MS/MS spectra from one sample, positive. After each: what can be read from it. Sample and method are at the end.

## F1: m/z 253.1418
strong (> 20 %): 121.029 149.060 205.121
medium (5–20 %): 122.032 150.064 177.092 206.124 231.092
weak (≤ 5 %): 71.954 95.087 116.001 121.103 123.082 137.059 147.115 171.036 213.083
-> The ion is C12H22NaO4+. This ion alone may not settle the call. Observed at 4.8 min.

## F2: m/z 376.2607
strong (> 20 %): 209.129 [C11H17N2O2+] 292.202 [C16H26N3O2+ (loss of C5H8O)] 302.188 [C17H24N3O2+ (loss of C4H10O)] 376.259 [C21H34N3O3+ precursor]
medium (5–20 %): 208.146 [C11H18N3O+] 218.128 [C12H16N3O+] 275.177 [C16H23N2O2+] 293.191 303.192
weak (≤ 5 %): 125.074 126.054 [C6H8NO2+] 131.003 210.128 219.116 [C12H15N2O2+] 231.051 276.177 304.192 358.251 [C21H32N3O2+ (loss of H2O)]
-> Likely CC(C)(C)C(=O)Nc1cc(NC(=O)C(C)(C)C)cc(NC(=O)C(C)(C)C)c1 (C21H33N3O3, [M+H]+). Likely class: Benzene and substituted derivatives. (p = 0.71). Observed at 5.6 min.
Ranked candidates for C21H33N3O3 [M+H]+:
- 0.71 CC(C)(C)C(=O)Nc1cc(NC(=O)C(C)(C)C)cc(NC(=O)C(C)(C)C)c1
- 0.29 not listed

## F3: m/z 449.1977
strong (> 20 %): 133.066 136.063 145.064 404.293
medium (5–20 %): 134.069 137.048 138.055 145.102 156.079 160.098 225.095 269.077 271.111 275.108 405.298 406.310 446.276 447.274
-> The ion is C27H29O6+. This scan alone may not settle the call. Some main peaks are unassigned, so the spectrum may be mixed. Observed at 4.4 min.

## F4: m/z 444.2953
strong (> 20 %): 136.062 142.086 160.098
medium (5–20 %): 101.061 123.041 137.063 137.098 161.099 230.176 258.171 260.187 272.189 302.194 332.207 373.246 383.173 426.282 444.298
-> Candidate ion formulas, none certain: C21H43NNaO7+ 0.10. Observed at 4.2 min.

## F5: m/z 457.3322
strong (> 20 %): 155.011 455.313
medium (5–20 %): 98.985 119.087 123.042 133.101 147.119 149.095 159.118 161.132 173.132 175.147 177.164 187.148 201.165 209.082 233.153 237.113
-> The ion is C29H45O4+. This scan alone may not settle the call. Observed at 6.6 min.

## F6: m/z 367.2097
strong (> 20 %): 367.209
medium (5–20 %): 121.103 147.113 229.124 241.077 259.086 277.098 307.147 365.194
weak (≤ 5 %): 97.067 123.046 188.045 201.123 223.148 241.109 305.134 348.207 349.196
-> Ion formula probably C18H32NaO6+. This scan alone may not settle the call. Observed at 4.0 min.

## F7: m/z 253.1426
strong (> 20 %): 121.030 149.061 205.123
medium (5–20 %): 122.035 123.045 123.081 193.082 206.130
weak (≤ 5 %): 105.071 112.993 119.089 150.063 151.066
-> The ion is C12H22NaO4+. This ion alone may not settle the call. Observed at 4.8 min.

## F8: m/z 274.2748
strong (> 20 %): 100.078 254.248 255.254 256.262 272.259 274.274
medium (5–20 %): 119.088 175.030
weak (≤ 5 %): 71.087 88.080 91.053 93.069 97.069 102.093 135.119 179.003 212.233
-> The ion is C16H36NO2+. Observed at 5.4 min.

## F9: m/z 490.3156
strong (> 20 %): 490.317 [C28H44NO6+ precursor]
medium (5–20 %): 386.269 [C24H36NO3+] 404.283 [C24H38NO4+ (loss of C4H6O2)]
weak (≤ 5 %): 109.066 [C7H9O+] 123.045 135.080 [C9H11O+] 147.117 [C11H15+] 159.116 [C12H15+] 173.133 [C13H17+] 189.125 368.260 [C24H34NO2+] 369.263 387.274 405.290 471.310 472.307 [C28H42NO5+ (loss of H2O)] 487.306 488.319
-> Ion formula probably C28H44NO6+. This scan alone may not settle the call. (p = 0.80). Observed at 4.7 min.

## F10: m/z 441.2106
strong (> 20 %): 97.068 109.102 [C8H13+] 121.064 123.044 137.060 137.131 159.120 177.165 [C13H21+] 179.066 181.084 [C8H14NaO3+] 193.086 211.097 221.114 [C11H18NaO3+] 237.111 251.095 251.118 295.149 439.234
-> Ion C20H34NaO9+, likely [M+Na]+ of C20H34O9; structure open. This scan alone may not settle the call. (p = 0.81). Observed at 7.5 min.

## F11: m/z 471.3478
strong (> 20 %): 121.101 [C9H13+] 161.133 [C12H17+] 187.148 [C14H19+] 189.161 201.166 [C15H21+] 299.260 [C18H35O3+] 409.192 427.206
medium (5–20 %): 107.087 [C8H11+] 119.087 [C9H11+] 133.103 [C10H13+] 147.115 159.118 [C12H15+] 173.133 [C13H17+] 300.260 313.211 331.217 391.189
-> Ion formula probably C30H47O4+. Likely class: Prenol lipids. (p = 0.81). Observed at 6.4 min.

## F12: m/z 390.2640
strong (> 20 %): 272.203 [C18H26NO+] 290.212 [C18H28NO2+] 390.265 [C23H36NO4+ precursor]
medium (5–20 %): 273.202 291.215
weak (≤ 5 %): 83.049 [C5H7O+] 101.062 119.087 [C9H11+] 133.067 [C9H9O+] 143.089 146.098 [C10H12N+] 218.116 245.215 292.225 [C18H30NO2+ (loss of C5H6O2)] 353.206 371.179 388.208 388.249
-> Ion C23H36NO4+, likely [M+H]+ of C23H35NO4; structure open. (p = 0.78). Observed at 4.5 min.

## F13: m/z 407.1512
strong (> 20 %): 107.050 [C7H7O+] 123.045 165.055 [C9H9O3+]
medium (5–20 %): 179.070 [C10H11O3+] 405.222
weak (≤ 5 %): 124.049 145.104 [C11H13+] 166.060 177.055 [C10H9O3+] 179.110 271.095 [C16H15O4+] 301.113 349.190
-> Ion C24H23O6+, likely [M+H]+ of C24H22O6; structure open. This scan alone may not settle the call. (p = 0.73). Observed at 5.2 min.

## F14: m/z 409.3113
strong (> 20 %): 409.310 [C28H41O2+ precursor]
medium (5–20 %): 175.112 [C12H15O+] 189.128 [C13H17O+] 203.143 [C14H19O+] 217.159 [C15H21O+] 237.110
weak (≤ 5 %): 107.086 [C8H11+] 109.102 [C8H13+] 121.103 [C9H13+] 137.098 [C9H13O+] 147.116 [C11H15+] 161.135 [C12H17+] 163.150 [C12H19+] 179.071 189.163 [C14H21+] 243.177 [C17H23O+] 244.181 351.180
-> Ion formula probably C28H41O2+. This scan alone may not settle the call. (p = 0.79). Observed at 7.7 min.
Ranked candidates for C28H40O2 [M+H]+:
- 0.16 CC1CC(=O)CC2(C)C1CCC1(C)C2CC=C2C3=C(CCC(C)(C)C3=O)CCC21C
- 0.05 ganodesterone, CC(C)C(C)C=CC(C)C1CCC2C3=CC(=O)C4=CC(=O)CCC4(C)C3CCC21C
- 0.05 CC1(C)CC(=O)C2=C(C1)C1=CCC3C(C)(CCC4C(C)(C)C(=O)CCC43C)C1CC2
- 0.74 not listed

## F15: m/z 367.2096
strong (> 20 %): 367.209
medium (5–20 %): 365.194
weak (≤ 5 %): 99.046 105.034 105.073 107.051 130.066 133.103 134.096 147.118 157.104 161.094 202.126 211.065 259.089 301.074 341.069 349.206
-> Ion formula probably C18H32NaO6+. This scan alone may not settle the call. Observed at 4.1 min.

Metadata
Species: Ceratotherium simum simum
Instrument: maXis
Study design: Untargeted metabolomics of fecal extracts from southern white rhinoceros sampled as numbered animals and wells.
Sample metadata: extract: methanol; material: feces; method: C18 RP-UHPLC, positive mode, Bruker maXis Impact
Project: SD Zoo - TheWilds - Maxis
Tags: Rhino, fecal
